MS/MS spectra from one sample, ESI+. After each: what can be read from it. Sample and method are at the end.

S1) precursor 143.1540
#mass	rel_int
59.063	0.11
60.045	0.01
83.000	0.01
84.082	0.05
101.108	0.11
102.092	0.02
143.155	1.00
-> Ion C8H19N2+, likely [M+H]+ of C8H18N2; structure open. Eluted at 1085 s.

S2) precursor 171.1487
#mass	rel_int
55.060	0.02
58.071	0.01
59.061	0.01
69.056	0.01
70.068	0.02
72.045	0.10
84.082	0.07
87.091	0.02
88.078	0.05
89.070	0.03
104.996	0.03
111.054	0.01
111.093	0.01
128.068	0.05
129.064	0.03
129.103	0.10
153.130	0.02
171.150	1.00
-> Ion C9H19N2O+, likely [M+H]+ of C9H18N2O; structure open. Eluted at 1070 s.

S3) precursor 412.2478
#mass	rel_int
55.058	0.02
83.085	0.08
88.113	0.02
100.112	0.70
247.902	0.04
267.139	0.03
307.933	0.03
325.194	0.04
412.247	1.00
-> Tentative formulas, best first: C25H34NO4+ (score 0.82, explains 71%). Top candidate: [M+H]+ of C25H33NO4. If C25H34NO4+: peaks explained: 267.139 C18H19O2+, 100.112 C6H14N+, 83.085 C6H11+. Eluted at 1076 s.

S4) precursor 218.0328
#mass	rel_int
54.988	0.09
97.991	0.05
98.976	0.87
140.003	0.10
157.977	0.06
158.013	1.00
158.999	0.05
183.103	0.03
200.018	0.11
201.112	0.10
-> Likely calcium adduct ion: CaC6H12NO5+. Eluted at 1113 s.

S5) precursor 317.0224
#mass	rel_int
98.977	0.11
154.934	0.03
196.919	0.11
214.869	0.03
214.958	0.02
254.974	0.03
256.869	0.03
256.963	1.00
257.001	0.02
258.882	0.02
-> Reads as inorganic or metal-containing ion. Eluted at 1105 s.

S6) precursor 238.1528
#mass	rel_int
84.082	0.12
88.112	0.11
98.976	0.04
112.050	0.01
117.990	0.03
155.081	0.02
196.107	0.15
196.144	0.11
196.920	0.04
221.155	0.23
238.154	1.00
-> Neutral losses: C3H6 to 196.107. Fragments with one fitting formula: 112.050 C4H6N3O+, 88.112 C5H14N+. Eluted at 1051 s.

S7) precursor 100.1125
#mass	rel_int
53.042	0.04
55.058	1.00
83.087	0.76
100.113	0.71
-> Ion formula C6H14N+; adduct and structure open. Eluted at 1069 s.

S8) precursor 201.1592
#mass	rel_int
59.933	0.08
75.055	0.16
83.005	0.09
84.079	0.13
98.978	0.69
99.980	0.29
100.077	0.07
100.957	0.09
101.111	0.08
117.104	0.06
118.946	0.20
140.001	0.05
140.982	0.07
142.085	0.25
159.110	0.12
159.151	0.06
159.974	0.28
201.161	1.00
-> Neutral losses: C3H9N to 142.085. Fragments with one fitting formula: 75.055 C2H7N2O+. Eluted at 1077 s.

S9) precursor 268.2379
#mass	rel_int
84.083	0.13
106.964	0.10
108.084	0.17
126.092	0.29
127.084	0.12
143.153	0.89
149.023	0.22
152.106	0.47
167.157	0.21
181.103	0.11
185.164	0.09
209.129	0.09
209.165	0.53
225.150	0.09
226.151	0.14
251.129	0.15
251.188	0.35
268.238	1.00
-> Tentative formulas, best first: C15H30N3O+ (score 0.16, explains 37%). Neutral losses: C3H9N to 209.165. Fragments with one fitting formula: 143.153 C8H19N2+, 126.092 C7H12NO+. Eluted at 1096 s.

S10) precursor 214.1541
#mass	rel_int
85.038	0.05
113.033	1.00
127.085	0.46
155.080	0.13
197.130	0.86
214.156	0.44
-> Best ion formula, uncertain: C10H20N3O2+. A better scan would help confirm this. Eluted at 1080 s.

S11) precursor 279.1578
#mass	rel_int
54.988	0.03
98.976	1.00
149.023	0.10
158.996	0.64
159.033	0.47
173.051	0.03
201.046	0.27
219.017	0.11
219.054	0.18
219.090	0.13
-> Likely calcium adduct ion: CaC10H27N2O4+. Eluted at 1101 s.

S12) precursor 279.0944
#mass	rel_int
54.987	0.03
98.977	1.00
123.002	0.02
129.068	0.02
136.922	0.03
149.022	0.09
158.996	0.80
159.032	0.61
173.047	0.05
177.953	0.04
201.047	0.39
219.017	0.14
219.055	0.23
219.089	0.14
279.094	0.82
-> Ion formula C18H16OP+; adduct and structure open. Much of the strong signal is not assigned to this ion. Eluted at 1091 s.

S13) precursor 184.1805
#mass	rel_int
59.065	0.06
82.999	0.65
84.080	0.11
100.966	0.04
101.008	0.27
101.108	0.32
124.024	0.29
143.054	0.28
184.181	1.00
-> Best ion formula, uncertain: C10H22N3+. Another ion of the same compound would help confirm this. Eluted at 1098 s.

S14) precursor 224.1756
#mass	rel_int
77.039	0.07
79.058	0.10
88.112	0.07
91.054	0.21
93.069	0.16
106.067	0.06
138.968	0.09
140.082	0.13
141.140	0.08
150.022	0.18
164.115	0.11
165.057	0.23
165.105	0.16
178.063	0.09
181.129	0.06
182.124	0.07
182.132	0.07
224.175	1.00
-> Fragments with one fitting formula: 141.140 C8H17N2+, 93.069 C7H9+, 91.054 C7H7+, 88.112 C5H14N+, 77.039 C6H5+. Often a marker: 91.054 (benzyl or tropylium); isomers are possible. Eluted at 1078 s.

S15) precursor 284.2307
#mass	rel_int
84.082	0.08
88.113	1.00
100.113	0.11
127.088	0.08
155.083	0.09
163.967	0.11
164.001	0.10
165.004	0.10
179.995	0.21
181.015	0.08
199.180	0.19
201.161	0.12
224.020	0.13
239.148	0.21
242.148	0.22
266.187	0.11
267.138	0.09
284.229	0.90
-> Not annotated. Eluted at 1024 s.

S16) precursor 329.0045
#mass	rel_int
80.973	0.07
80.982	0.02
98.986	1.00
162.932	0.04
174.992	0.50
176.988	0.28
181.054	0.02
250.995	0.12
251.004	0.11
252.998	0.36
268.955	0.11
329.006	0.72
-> Best ion formula, uncertain: C9H19Cl3O4P+. The selected precursor is its M+2 isotope peak. Eluted at 1110 s.

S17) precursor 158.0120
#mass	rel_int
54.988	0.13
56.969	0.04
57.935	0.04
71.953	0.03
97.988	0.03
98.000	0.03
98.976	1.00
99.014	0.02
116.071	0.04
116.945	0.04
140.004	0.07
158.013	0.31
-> Reads as inorganic or metal-containing ion. Eluted at 1109 s.

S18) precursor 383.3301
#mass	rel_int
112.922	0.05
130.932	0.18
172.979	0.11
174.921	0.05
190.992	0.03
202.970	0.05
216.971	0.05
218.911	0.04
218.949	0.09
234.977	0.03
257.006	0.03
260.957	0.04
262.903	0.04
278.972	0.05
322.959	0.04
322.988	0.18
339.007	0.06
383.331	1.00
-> Best ion formula, uncertain: C27H43O+. The call may need more than this one scan. Eluted at 1089 s.

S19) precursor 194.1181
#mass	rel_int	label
58.068	0.06
58.082	0.01
59.062	0.02
77.040	0.09
79.059	0.04
107.049	0.32	C7H7O+ loss of C4H9NO
110.075	0.04
135.044	0.46	C8H7O2+ loss of C3H9N
135.092	0.03
166.136	0.02
176.108	0.01
194.117	1.00	precursor
-> Ion formula C11H16NO2+; adduct and structure open. A better scan would help confirm this. Eluted at 1067 s.

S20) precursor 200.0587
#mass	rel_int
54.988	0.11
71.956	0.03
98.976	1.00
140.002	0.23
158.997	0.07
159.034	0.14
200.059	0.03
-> Likely calcium adduct ion: CaC7H14NO3+. Eluted at 1093 s.

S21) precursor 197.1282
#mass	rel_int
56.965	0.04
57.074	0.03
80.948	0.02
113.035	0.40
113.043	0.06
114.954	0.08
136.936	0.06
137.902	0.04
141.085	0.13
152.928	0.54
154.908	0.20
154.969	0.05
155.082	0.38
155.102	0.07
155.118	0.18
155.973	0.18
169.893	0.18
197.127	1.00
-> Best ion formula, uncertain: C10H17N2O2+. A better scan would help confirm this. Eluted at 1106 s.

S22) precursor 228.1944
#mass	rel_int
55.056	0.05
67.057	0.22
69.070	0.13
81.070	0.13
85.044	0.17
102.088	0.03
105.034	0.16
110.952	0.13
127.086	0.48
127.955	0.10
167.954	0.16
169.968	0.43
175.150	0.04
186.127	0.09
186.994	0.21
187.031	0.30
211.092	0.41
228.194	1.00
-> Best ion formula, uncertain: C13H26NO2+. A better scan would help confirm this. Eluted at 1099 s.

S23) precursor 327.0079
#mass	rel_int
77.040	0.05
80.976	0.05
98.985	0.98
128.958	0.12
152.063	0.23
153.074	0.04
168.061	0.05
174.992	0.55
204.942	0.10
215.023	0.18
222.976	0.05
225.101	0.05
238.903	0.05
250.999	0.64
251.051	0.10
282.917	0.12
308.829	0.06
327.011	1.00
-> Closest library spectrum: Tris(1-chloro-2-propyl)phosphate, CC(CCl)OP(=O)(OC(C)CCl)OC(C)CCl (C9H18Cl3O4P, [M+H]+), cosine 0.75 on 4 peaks; too weak to name it. Eluted at 1107 s.

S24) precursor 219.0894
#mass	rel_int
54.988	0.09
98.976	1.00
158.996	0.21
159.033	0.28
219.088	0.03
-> Reads as metal adduct ion. Eluted at 1104 s.

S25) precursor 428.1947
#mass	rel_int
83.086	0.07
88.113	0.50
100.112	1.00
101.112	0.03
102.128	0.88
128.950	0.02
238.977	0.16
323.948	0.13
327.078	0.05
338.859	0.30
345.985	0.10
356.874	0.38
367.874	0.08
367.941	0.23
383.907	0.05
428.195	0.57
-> Fragments with one fitting formula: 102.128 C6H16N+, 100.112 C6H14N+, 83.086 C6H11+. Eluted at 1036 s.

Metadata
Run type: pooled QC
Method: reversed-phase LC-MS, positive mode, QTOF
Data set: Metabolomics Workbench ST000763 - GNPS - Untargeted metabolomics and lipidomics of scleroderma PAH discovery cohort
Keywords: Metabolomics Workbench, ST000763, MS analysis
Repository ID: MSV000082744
